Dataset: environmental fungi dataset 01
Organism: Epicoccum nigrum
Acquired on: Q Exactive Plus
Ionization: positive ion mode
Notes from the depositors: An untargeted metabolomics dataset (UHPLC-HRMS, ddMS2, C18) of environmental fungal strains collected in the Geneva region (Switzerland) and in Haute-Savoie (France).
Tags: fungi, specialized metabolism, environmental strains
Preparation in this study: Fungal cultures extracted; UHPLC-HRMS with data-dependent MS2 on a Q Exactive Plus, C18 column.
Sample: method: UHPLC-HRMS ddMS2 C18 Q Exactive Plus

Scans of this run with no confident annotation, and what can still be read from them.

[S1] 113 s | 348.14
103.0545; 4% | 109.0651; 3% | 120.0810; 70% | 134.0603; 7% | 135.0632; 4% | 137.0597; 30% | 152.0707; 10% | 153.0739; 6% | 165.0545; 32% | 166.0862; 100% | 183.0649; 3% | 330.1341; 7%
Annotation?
Small ions: 152.0707 C8H10NO2+, 120.0810 C8H10N+. Commonly read as 120.0810 (phenylalanine immonium), though other structures fit. No confident formula. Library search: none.

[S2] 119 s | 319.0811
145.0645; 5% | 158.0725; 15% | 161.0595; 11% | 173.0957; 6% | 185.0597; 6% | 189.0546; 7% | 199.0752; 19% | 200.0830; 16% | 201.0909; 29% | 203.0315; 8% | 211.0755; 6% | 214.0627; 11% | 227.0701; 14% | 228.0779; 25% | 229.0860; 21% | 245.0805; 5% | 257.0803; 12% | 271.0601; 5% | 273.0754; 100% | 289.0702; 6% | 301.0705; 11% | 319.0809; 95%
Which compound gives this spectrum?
No confident formula. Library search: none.

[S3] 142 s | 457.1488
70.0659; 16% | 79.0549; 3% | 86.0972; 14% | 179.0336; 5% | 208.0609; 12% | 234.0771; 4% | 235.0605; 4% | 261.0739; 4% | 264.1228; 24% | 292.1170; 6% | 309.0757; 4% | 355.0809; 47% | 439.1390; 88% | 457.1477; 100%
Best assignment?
No confident formula. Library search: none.

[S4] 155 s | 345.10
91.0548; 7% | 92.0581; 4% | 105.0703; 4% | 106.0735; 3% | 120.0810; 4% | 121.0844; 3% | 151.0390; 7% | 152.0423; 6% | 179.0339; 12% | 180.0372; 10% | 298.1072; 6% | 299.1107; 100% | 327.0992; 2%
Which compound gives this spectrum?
Small ions: 151.0390 C8H7O3+, 91.0548 C7H7+. No confident formula. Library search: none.

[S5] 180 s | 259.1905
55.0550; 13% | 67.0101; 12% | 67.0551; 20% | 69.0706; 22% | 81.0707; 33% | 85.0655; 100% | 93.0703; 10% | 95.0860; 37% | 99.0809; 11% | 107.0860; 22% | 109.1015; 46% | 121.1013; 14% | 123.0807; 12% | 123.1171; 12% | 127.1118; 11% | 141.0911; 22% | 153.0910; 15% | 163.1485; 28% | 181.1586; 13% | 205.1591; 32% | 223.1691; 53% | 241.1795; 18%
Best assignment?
Small ions: 141.0911 C8H13O2+, 127.1118 C8H15O+, 123.1171 C9H15+, 109.1015 C8H13+, 99.0809 C6H11O+, 95.0860 C7H11+. No confident formula. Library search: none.

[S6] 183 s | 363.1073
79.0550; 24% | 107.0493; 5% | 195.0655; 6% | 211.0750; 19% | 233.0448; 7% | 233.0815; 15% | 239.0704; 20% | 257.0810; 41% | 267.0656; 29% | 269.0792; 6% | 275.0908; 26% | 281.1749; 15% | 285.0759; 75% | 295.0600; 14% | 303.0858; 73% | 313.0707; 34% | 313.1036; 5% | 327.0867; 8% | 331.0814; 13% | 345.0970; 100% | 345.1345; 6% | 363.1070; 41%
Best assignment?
Small ions: 107.0493 C7H7O+. No confident formula. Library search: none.

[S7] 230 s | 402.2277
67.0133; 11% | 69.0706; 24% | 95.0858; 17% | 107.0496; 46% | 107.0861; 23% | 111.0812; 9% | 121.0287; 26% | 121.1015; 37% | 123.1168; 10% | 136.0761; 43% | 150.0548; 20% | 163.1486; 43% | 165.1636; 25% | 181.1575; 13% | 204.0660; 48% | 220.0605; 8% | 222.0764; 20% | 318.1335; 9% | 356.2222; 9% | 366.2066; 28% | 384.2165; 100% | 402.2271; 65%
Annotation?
Small ions: 165.1636 C12H21+, 163.1486 C12H19+, 150.0548 C8H8NO2+, 136.0761 C8H10NO+, 123.1168 C9H15+, 121.1015 C9H13+, 107.0861 C8H11+, 107.0496 C7H7O+, 95.0858 C7H11+. Commonly read as 136.0761 (tyrosine immonium), though other structures fit. No confident formula. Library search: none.

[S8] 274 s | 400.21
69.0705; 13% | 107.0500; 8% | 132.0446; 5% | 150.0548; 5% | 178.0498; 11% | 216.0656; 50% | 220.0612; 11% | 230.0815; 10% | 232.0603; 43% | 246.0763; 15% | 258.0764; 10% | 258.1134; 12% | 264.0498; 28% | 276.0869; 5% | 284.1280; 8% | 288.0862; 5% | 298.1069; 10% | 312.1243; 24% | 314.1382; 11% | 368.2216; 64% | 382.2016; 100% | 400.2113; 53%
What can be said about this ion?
Small ions: 150.0548 C8H8NO2+, 69.0705 C5H9+. No confident formula. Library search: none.

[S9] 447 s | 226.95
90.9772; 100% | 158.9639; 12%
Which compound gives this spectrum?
Reads as salt cluster ion (C3H3O6Na4+). (p = 0.97)
